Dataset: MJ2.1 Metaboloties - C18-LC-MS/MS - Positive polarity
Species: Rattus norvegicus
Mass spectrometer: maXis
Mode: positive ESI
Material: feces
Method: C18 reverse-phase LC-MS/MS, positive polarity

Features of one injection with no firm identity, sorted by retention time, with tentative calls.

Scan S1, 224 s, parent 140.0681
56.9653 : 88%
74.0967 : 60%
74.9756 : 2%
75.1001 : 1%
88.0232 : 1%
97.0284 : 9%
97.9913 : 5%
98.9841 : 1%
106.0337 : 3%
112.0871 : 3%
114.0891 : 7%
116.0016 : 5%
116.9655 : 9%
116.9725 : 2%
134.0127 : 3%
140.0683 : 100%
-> Formula: undetermined. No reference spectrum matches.

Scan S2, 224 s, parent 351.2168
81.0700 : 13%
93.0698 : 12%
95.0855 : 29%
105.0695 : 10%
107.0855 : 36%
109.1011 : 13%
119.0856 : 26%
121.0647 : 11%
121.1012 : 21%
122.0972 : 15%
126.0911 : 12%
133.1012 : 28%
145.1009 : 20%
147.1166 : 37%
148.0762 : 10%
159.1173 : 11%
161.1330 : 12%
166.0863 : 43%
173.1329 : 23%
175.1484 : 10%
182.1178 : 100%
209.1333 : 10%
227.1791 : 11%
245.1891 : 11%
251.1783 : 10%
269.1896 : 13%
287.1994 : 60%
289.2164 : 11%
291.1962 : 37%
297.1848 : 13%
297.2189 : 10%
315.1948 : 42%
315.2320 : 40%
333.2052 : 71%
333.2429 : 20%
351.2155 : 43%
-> Likely formula C20H30O5 ([M+H]+, ion C20H31O5+). Estimated probability 0.75.
Peaks:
- m/z 81.0700 C6H9+
- m/z 93.0698 C7H9+
- m/z 95.0855 C7H11+
- m/z 105.0695 C8H9+
- m/z 107.0855 C8H11+
- m/z 109.1011 C8H13+
- m/z 119.0856 C9H11+
- m/z 121.0647 C8H9O+
- m/z 121.1012 C9H13+
- m/z 133.1012 C10H13+
- m/z 145.1009 C11H13+
- m/z 147.1166 C11H15+
- m/z 159.1173 C12H15+
- m/z 161.1330 C12H17+
- m/z 173.1329 C13H17+
- m/z 175.1484 C13H19+
- m/z 227.1791 C17H23+
- m/z 245.1891 C17H25O+
- m/z 251.1783 C19H23+
- m/z 269.1896 C19H25O+
- m/z 287.1994 C19H27O2+
- m/z 289.2164 C19H29O2+
- m/z 291.1962 C18H27O3+
- m/z 297.1848 C20H25O2+
- m/z 315.1948 C20H27O3+
- m/z 333.2052 C20H29O4+
- m/z 351.2155 precursor

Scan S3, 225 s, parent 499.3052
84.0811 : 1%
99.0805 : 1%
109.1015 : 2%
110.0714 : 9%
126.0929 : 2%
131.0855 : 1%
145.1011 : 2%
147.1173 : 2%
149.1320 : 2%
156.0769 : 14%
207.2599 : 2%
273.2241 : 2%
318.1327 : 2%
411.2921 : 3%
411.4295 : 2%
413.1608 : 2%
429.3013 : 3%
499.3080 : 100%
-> Low-mass fragments fit 156.0769 C6H10N3O2+, 149.1320 C11H17+, 147.1173 C11H15+, 145.1011 C11H13+, 131.0855 C10H11+, 110.0714 C5H8N3+, 109.1015 C8H13+, 99.0805 C6H11O+, 84.0811 C5H10N+. Formula: undetermined. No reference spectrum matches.

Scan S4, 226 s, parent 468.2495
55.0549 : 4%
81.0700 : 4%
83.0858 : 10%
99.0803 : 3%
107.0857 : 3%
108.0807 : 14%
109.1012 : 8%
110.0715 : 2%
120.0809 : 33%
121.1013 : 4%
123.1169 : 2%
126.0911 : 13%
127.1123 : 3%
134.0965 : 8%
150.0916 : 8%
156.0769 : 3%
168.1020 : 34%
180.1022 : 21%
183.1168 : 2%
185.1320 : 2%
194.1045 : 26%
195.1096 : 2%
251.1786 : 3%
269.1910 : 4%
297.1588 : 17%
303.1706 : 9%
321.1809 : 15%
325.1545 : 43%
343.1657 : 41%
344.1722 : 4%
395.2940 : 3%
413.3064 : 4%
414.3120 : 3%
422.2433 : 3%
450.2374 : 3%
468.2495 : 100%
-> Best ion formula, uncertain: C26H34N3O5+. Estimated probability 0.77.
Peaks:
- m/z 55.0549 C4H7+
- m/z 81.0700 C6H9+
- m/z 83.0858 C6H11+
- m/z 99.0803 C6H11O+
- m/z 107.0857 C8H11+
- m/z 108.0807 C7H10N+
- m/z 109.1012 C8H13+
- m/z 110.0715 C5H8N3+
- m/z 120.0809 C8H10N+
- m/z 121.1013 C9H13+
- m/z 123.1169 C9H15+
- m/z 126.0911 C7H12NO+
- m/z 127.1123 C8H15O+
- m/z 134.0965 C9H12N+
- m/z 150.0916 C9H12NO+
- m/z 156.0769 C6H10N3O2+
- m/z 168.1020 C9H14NO2+
- m/z 180.1022 C10H14NO2+
- m/z 183.1168 C14H15+
- m/z 185.1320 C14H17+
- m/z 194.1045 C10H14N2O2+•
- m/z 251.1786 C19H23+
- m/z 269.1910 C19H25O+
- m/z 297.1588 C18H21N2O2+
- m/z 303.1706 C17H23N2O3+
- m/z 321.1809 C17H25N2O4+
- m/z 325.1545 C19H21N2O3+
- m/z 343.1657 C19H23N2O4+
- m/z 422.2433 C25H32N3O3+
- m/z 450.2374 C26H32N3O4+
- m/z 468.2495 precursor

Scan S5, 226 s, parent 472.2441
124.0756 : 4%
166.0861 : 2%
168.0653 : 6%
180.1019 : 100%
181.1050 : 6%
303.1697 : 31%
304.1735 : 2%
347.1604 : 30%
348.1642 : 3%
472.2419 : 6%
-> Best ion formula, uncertain: C25H34N3O6+. This ion alone may not settle the call. Estimated probability 0.60.
Peaks:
- m/z 124.0756 C7H10NO+
- m/z 168.0653 C8H10NO3+
- m/z 180.1019 C10H14NO2+
- m/z 303.1697 C17H23N2O3+
- m/z 347.1604 C18H23N2O5+
- m/z 472.2419 precursor

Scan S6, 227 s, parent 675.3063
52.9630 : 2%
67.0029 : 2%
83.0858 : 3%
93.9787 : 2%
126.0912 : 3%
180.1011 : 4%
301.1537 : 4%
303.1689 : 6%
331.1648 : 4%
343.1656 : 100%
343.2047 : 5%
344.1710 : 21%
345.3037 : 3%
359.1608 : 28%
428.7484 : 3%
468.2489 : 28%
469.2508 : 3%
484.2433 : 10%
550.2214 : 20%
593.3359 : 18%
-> Ranked ion formulas (unconfirmed): C41H43N2O7+ 0.09. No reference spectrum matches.

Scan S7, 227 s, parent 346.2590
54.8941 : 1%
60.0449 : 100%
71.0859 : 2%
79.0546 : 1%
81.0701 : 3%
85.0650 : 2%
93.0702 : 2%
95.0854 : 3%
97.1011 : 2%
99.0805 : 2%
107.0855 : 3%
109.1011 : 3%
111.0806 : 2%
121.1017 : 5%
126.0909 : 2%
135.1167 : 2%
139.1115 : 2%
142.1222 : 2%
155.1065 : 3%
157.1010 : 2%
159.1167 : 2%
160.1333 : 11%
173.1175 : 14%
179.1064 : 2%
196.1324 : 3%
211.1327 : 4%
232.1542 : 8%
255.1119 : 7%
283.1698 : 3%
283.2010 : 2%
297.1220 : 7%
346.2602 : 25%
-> Best ion formula, uncertain: C18H36NO5+. This scan alone may not settle the call. Estimated probability 0.76.
Peaks:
- m/z 60.0449 C2H6NO+
- m/z 121.1017 C9H13+
- m/z 160.1333 C8H18NO2+
- m/z 173.1175 C9H17O3+
- m/z 232.1542 C11H22NO4+
- m/z 346.2602 precursor

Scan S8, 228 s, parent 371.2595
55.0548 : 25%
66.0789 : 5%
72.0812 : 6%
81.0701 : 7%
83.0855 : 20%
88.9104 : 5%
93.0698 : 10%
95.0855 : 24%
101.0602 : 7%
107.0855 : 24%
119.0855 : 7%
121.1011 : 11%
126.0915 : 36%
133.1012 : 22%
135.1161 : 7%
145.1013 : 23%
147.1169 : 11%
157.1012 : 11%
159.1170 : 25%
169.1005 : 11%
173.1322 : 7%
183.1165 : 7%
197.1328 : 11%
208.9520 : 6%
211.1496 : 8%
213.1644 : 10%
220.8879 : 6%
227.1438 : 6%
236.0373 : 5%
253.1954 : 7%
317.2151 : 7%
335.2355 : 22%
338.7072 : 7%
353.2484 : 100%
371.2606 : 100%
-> Neutral losses: H2O to 353.2484. Low-mass fragments fit 173.1322 C13H17+, 169.1005 C13H13+, 159.1170 C12H15+, 157.1012 C12H13+, 147.1169 C11H15+, 145.1013 C11H13+, 135.1161 C10H15+, 133.1012 C10H13+, 126.0915 C7H12NO+, 121.1011 C9H13+, 119.0855 C9H11+, 107.0855 C8H11+, 101.0602 C5H9O2+, 95.0855 C7H11+, 93.0698 C7H9+, 83.0855 C6H11+, 81.0701 C6H9+, 72.0812 C4H10N+, 55.0548 C4H7+. Formula: undetermined. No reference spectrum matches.

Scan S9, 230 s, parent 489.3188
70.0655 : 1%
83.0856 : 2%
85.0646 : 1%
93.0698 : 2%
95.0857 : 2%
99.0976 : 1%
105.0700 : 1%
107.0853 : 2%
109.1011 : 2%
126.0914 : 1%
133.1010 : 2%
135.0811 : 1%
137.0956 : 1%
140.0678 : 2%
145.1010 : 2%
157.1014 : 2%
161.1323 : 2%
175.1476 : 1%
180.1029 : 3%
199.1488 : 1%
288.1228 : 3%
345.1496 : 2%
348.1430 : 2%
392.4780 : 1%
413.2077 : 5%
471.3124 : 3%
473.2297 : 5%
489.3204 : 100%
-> Low-mass fragments fit 161.1323 C12H17+, 157.1014 C12H13+, 145.1010 C11H13+, 135.0811 C9H11O+, 133.1010 C10H13+, 126.0914 C7H12NO+, 109.1011 C8H13+, 107.0853 C8H11+, 105.0700 C8H9+, 95.0857 C7H11+, 93.0698 C7H9+, 85.0646 C5H9O+, 83.0856 C6H11+, 70.0655 C4H8N+. Formula: undetermined. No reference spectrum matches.

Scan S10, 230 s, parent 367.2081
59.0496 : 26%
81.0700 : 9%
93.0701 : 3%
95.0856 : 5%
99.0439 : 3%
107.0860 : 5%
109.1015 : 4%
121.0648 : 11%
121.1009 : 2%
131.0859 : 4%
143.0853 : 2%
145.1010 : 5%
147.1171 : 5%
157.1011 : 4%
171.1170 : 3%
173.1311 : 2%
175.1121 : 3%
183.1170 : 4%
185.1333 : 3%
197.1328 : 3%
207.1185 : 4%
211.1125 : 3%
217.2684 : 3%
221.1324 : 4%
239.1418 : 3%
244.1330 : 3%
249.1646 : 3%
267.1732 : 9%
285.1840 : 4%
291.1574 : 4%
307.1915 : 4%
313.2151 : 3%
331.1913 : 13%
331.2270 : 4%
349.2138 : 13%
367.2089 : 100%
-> Best ion formula, uncertain: C18H32NaO6+. Estimated probability 0.53.
Peaks:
- m/z 59.0496 C3H7O+
- m/z 81.0700 C6H9+
- m/z 93.0701 C7H9+
- m/z 95.0856 C7H11+
- m/z 99.0439 C5H7O2+
- m/z 107.0860 C8H11+
- m/z 109.1015 C8H13+
- m/z 121.0648 C8H9O+
- m/z 121.1009 C9H13+
- m/z 131.0859 C10H11+
- m/z 143.0853 C11H11+
- m/z 145.1010 C11H13+
- m/z 147.1171 C11H15+
- m/z 157.1011 C12H13+
- m/z 171.1170 C13H15+
- m/z 175.1121 C12H15O+
- m/z 183.1170 C14H15+
- m/z 185.1333 C14H17+
- m/z 197.1328 C15H17+
- m/z 211.1125 C15H15O+
- m/z 291.1574 C15H24NaO4+
- m/z 307.1915 C18H27O4+
- m/z 367.2089 precursor

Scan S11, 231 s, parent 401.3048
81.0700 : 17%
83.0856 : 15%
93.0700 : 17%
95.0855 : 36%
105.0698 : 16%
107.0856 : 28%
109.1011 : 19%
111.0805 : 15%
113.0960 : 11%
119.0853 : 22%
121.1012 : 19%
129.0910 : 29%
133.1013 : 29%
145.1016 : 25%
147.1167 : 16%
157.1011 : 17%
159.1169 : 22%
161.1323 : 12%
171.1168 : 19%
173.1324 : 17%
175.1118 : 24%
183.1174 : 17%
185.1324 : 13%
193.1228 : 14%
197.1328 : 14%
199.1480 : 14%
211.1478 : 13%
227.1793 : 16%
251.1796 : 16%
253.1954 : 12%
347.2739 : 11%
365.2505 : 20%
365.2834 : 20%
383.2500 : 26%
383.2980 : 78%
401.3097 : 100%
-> Neutral losses: 2 H2O to 365.2834, 3 H2O to 347.2739. Low-mass fragments fit 173.1324 C13H17+, 171.1168 C13H15+, 161.1323 C12H17+, 159.1169 C12H15+, 157.1011 C12H13+, 147.1167 C11H15+, 145.1016 C11H13+, 133.1013 C10H13+, 129.0910 C7H13O2+, 121.1012 C9H13+, 119.0853 C9H11+, 113.0960 C7H13O+, 111.0805 C7H11O+, 109.1011 C8H13+, 107.0856 C8H11+, 105.0698 C8H9+, 95.0855 C7H11+, 93.0700 C7H9+, 83.0856 C6H11+, 81.0700 C6H9+. Formula: undetermined. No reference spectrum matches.

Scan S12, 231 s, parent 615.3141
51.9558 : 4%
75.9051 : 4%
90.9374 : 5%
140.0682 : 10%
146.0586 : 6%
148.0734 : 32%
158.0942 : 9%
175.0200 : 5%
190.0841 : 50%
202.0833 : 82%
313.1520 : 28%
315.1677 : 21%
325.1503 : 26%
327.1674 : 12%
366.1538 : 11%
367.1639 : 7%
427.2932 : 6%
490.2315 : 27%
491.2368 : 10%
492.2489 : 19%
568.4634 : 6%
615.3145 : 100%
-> [M+Na]+ of C33H44N4O6; best candidate, uncertain: Urobilinogen, CCC1=C(C)C(Cc2[nH]c(Cc3[nH]c(CC4NC(=O)C(C)=C4CC)c(C)c3CCC(=O)O)c(CCC(=O)O)c2C)NC1=O. Estimated probability 0.68.
Ranked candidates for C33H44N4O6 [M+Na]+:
- Urobilinogen, CCC1=C(C)C(Cc2[nH]c(Cc3[nH]c(CC4NC(=O)C(C)=C4CC)c(C)c3CCC(=O)O)c(CCC(=O)O)c2C)NC1=O: 0.68
- CCC1=C(C)C(Cc2[nH]c(Cc3[nH]c(CC4NC(=O)C(CC)=C4C)c(C)c3CCC(=O)O)c(CCC(=O)O)c2C)NC1=O: 0.08
- other: 0.24
Peaks:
- m/z 140.0682 C5H11NNaO2+
- m/z 148.0734 C7H11NNaO+
- m/z 158.0942 C9H13NNa+
- m/z 190.0841 C9H13NNaO2+
- m/z 202.0833 C10H13NNaO2+
- m/z 313.1520 C16H22N2NaO3+
- m/z 315.1677 C16H24N2NaO3+
- m/z 325.1503 C14H21N4O5+
- m/z 615.3145 precursor

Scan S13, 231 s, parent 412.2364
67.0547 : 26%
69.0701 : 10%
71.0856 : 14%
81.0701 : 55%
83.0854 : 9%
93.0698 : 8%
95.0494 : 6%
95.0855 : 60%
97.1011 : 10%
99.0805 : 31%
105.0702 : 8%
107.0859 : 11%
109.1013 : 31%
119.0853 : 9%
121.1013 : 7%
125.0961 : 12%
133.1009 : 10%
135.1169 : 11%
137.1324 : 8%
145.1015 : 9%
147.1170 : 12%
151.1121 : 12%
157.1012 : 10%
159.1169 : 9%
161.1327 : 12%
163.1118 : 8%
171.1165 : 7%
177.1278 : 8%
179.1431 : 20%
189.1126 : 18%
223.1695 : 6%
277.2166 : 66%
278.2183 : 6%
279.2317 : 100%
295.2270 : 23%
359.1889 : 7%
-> Likely formula C18H34O7S ([M+NH4]+, ion C18H38NO7S+). Estimated probability 0.84.
Peaks:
- m/z 67.0547 C5H7+
- m/z 69.0701 C5H9+
- m/z 71.0856 C5H11+
- m/z 81.0701 C6H9+
- m/z 83.0854 C6H11+
- m/z 93.0698 C7H9+
- m/z 95.0494 C6H7O+
- m/z 95.0855 C7H11+
- m/z 97.1011 C7H13+
- m/z 99.0805 C6H11O+
- m/z 105.0702 C8H9+
- m/z 107.0859 C8H11+
- m/z 109.1013 C8H13+
- m/z 119.0853 C9H11+
- m/z 121.1013 C9H13+
- m/z 125.0961 C8H13O+
- m/z 133.1009 C10H13+
- m/z 135.1169 C10H15+
- m/z 137.1324 C10H17+
- m/z 145.1015 C11H13+
- m/z 147.1170 C11H15+
- m/z 151.1121 C10H15O+
- m/z 157.1012 C12H13+
- m/z 159.1169 C12H15+
- m/z 161.1327 C12H17+
- m/z 163.1118 C11H15O+
- m/z 171.1165 C13H15+
- m/z 177.1278 C12H17O+
- m/z 179.1431 C12H19O+
- m/z 189.1126 C9H17O4+
- m/z 223.1695 C14H23O2+
- m/z 359.1889 C18H31O5S+

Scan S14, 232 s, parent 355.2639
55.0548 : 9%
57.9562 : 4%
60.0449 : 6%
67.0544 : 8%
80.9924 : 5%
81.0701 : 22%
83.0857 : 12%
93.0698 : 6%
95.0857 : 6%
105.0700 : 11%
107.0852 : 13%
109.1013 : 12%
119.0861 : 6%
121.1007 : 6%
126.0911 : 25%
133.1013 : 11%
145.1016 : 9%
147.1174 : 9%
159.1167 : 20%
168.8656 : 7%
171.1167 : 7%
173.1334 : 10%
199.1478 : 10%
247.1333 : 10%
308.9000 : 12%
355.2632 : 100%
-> Ion formula C24H35O2+; adduct and structure open. Class: Steroids and steroid derivatives. This scan alone may not settle the call. Estimated probability 0.92.
Ranked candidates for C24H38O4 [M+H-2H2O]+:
- Apocholic acid, CC(CCC(=O)O)C1CCC2=C3CCC4CC(O)CCC4(C)C3CC(O)C21C: 0.27
- CC(CCC(=O)O)C1CCC2C3C(O)CC4CCC=CC4(C)C3CC(O)C12C: 0.09
- other: 0.64
Peaks:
- m/z 55.0548 C4H7+
- m/z 67.0544 C5H7+
- m/z 81.0701 C6H9+
- m/z 83.0857 C6H11+
- m/z 93.0698 C7H9+
- m/z 95.0857 C7H11+
- m/z 105.0700 C8H9+
- m/z 107.0852 C8H11+
- m/z 109.1013 C8H13+
- m/z 119.0861 C9H11+
- m/z 121.1007 C9H13+
- m/z 133.1013 C10H13+
- m/z 145.1016 C11H13+
- m/z 147.1174 C11H15+
- m/z 159.1167 C12H15+
- m/z 171.1167 C13H15+
- m/z 173.1334 C13H17+
- m/z 199.1478 C15H19+
- m/z 355.2632 precursor

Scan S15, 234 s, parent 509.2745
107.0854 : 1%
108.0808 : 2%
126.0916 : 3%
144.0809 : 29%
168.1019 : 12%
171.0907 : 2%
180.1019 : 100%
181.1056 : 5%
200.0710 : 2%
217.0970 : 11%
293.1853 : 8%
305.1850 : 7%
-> Low-mass fragments fit 144.0809 C10H10N+. Ranked ion formulas (unconfirmed): C28H37N4O5+ 0.10. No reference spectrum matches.

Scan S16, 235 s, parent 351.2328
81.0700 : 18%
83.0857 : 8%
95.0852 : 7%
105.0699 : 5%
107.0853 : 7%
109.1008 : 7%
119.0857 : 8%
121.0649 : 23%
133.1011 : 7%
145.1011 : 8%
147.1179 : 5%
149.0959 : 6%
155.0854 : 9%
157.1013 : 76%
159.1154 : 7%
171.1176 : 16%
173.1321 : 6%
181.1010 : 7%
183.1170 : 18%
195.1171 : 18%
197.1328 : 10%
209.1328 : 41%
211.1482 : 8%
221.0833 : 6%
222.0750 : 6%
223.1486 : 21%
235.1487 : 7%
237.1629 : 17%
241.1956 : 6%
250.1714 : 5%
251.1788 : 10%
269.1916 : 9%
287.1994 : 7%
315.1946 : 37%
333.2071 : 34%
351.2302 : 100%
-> Best ion formula, uncertain: C24H31O2+. This scan alone may not settle the call. Estimated probability 0.85.
Peaks:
- m/z 81.0700 C6H9+
- m/z 83.0857 C6H11+
- m/z 95.0852 C7H11+
- m/z 105.0699 C8H9+
- m/z 107.0853 C8H11+
- m/z 109.1008 C8H13+
- m/z 119.0857 C9H11+
- m/z 121.0649 C8H9O+
- m/z 133.1011 C10H13+
- m/z 145.1011 C11H13+
- m/z 149.0959 C10H13O+
- m/z 155.0854 C12H11+
- m/z 157.1013 C12H13+
- m/z 171.1176 C13H15+
- m/z 173.1321 C13H17+
- m/z 181.1010 C14H13+
- m/z 183.1170 C14H15+
- m/z 195.1171 C15H15+
- m/z 197.1328 C15H17+
- m/z 209.1328 C16H17+
- m/z 211.1482 C16H19+
- m/z 223.1486 C17H19+
- m/z 235.1487 C18H19+
- m/z 237.1629 C18H21+
- m/z 241.1956 C18H25+
- m/z 251.1788 C19H23+
- m/z 287.1994 C19H27O2+
- m/z 351.2302 precursor
